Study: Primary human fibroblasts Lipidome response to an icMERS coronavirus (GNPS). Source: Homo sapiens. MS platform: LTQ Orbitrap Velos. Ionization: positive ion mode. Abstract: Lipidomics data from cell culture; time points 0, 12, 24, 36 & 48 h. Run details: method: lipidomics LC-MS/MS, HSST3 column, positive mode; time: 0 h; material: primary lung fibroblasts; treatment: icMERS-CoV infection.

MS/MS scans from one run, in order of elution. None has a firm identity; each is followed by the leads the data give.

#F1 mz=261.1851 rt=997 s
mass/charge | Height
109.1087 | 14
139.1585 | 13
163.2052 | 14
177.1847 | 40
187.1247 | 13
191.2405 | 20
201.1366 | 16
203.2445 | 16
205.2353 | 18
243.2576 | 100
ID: Ion formula probably C17H25O2+. This scan alone may not settle the call. Much of the strong signal is not assigned to this ion.

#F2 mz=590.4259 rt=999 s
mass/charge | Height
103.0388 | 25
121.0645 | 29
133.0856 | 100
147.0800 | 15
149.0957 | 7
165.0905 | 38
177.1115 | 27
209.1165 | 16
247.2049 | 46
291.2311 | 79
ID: Assigned ions: 291.2311 C19H31O2+, 247.2049 C17H27O+, 165.0905 C10H13O2+. Tentatively CCCCCCCCCc1ccc(OCCOCCOCCOCCOCCOCCOCCOCCO)cc1 or a related isomer (C31H56O9, [M+NH4]+). Estimated probability 0.52.
Possible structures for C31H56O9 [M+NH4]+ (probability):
CCCCCCCCCc1ccc(OCCOCCOCCOCCOCCOCCOCCOCCO)cc1, p=17%
CCCCCCC(C)(C)c1ccc(OCCOCCOCCOCCOCCOCCOCCOCCO)cc1, p=11%
not listed, p=72%

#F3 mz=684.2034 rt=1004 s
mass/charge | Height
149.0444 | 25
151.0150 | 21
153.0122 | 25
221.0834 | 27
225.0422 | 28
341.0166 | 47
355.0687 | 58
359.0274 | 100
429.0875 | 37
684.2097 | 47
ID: Likely siloxane background ion. Estimated probability 0.95.
